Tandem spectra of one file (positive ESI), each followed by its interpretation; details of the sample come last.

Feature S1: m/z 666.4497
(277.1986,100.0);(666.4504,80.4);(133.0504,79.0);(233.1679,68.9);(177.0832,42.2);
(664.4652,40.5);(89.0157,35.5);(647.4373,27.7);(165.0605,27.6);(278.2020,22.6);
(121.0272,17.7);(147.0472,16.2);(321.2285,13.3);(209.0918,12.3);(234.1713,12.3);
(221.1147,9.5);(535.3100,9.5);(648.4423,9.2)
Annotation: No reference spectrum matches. Formula: undetermined. Low-mass fragments fit 133.0504 C6H5N4+. Retention time: 208 s.

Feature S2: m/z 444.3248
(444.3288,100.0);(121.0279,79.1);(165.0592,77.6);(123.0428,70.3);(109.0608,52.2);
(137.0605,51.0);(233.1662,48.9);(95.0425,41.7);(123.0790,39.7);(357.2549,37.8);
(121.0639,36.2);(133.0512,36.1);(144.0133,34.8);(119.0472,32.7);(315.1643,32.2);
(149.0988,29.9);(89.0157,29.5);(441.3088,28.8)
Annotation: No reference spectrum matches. Formula: undetermined. Low-mass fragments fit 133.0512 C6H5N4+. Retention time: 212 s.

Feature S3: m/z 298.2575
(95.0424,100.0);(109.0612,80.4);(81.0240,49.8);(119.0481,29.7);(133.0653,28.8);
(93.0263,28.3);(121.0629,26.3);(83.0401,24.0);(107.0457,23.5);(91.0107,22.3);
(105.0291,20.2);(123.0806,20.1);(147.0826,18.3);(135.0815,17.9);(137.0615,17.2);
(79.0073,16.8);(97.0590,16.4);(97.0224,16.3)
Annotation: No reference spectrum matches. Formula: undetermined. Retention time: 213 s.

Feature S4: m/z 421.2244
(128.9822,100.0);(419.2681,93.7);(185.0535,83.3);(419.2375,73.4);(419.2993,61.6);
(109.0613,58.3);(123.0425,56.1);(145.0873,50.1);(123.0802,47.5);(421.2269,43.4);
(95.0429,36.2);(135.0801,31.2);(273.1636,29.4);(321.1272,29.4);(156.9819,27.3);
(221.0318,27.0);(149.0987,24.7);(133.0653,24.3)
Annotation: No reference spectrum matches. Formula: undetermined. Low-mass fragments fit 135.0801 C9H11O+, 123.0802 C8H11O+. Retention time: 213 s.

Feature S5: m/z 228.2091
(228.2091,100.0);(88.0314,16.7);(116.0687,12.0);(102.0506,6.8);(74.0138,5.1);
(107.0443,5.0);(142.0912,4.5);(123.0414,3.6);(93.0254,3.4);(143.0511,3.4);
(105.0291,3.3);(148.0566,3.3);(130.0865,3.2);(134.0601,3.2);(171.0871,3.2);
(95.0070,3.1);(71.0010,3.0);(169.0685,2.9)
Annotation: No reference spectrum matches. Formula: undetermined. Retention time: 216 s.

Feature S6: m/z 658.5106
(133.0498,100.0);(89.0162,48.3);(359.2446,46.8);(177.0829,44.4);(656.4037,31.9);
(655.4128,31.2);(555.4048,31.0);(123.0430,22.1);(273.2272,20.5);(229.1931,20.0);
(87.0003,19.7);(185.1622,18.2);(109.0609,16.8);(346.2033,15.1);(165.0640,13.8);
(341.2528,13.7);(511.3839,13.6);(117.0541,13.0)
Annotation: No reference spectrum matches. Formula: undetermined. Low-mass fragments fit 133.0498 C5H9O4+, 117.0541 C5H9O3+. Retention time: 217 s.

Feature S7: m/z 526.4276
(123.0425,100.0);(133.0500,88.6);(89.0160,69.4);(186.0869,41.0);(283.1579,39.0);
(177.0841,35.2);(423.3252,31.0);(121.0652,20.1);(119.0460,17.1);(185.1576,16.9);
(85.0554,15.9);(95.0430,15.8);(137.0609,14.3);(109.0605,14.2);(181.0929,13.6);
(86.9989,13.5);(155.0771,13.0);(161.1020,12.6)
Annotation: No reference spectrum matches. Formula: undetermined. Low-mass fragments fit 133.0500 C5H9O4+, 121.0652 C8H9O+. Retention time: 219 s.

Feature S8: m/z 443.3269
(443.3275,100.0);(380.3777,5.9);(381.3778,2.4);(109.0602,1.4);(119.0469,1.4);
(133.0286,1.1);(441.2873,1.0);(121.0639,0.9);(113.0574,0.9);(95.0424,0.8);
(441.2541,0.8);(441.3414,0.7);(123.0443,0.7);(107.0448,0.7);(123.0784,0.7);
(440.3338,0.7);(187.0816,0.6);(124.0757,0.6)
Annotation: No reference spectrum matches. Formula: undetermined. Low-mass fragments fit 124.0757 C7H10NO+. Retention time: 226 s.

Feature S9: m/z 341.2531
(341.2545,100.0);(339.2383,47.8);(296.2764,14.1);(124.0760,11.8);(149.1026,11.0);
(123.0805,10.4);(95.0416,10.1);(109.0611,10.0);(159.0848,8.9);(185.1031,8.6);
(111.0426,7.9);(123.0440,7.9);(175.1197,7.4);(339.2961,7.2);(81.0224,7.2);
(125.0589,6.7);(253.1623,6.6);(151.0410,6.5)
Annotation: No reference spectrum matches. Formula: undetermined. Low-mass fragments fit 124.0760 C7H10NO+, 123.0805 C8H11O+. Retention time: 226 s.

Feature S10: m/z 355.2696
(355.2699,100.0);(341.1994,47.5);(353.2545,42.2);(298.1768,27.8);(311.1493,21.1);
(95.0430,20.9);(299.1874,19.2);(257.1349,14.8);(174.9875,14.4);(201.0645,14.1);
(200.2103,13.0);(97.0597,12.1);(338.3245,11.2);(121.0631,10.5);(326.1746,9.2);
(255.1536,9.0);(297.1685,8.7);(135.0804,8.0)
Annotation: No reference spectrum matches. Formula: undetermined. Low-mass fragments fit 135.0804 C9H11O+. Retention time: 234 s.

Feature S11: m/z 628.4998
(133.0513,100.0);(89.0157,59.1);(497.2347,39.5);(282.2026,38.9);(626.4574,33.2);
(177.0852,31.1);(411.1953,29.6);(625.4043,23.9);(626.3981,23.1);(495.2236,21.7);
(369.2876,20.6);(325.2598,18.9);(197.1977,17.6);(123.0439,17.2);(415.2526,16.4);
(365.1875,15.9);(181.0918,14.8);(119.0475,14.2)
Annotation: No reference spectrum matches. Formula: undetermined. Low-mass fragments fit 133.0513 C6H5N4+. Retention time: 237 s.

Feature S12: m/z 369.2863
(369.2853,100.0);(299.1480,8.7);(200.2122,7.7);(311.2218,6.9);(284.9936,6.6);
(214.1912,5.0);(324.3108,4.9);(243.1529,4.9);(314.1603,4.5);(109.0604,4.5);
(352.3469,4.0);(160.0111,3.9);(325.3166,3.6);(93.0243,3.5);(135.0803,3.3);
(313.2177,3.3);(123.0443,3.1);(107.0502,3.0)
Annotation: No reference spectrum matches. Formula: undetermined. Low-mass fragments fit 135.0803 C9H11O+. Retention time: 240 s.

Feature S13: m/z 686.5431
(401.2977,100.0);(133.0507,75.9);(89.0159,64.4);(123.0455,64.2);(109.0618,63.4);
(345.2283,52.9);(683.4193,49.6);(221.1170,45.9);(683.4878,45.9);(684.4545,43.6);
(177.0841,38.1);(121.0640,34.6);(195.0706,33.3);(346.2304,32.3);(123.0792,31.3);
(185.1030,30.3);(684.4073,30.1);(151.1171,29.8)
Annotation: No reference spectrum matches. Formula: undetermined. Low-mass fragments fit 133.0507 C6H5N4+. Retention time: 245 s.

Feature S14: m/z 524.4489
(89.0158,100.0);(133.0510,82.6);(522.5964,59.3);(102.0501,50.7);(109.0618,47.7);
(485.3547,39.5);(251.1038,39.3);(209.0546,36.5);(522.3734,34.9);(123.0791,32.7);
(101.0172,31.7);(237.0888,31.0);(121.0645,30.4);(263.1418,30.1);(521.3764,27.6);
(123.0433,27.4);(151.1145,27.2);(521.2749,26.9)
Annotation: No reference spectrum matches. Formula: undetermined. Low-mass fragments fit 133.0510 C6H5N4+, 121.0645 C8H9O+. Retention time: 256 s.

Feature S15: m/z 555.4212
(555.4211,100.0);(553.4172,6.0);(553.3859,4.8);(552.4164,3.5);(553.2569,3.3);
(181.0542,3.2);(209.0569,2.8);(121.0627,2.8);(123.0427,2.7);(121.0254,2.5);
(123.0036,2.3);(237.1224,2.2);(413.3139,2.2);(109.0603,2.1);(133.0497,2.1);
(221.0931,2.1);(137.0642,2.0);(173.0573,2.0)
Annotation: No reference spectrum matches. Formula: undetermined. Low-mass fragments fit 133.0497 C5H9O4+. Retention time: 257 s.

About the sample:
Source: Pseudo-nitzschia multistriata
Instrument: impact HD
Material: culture supernatant (exometabolome)
Extract: methanol; C18 solid phase extraction
Project: Pseudo-nitzschia multistriata
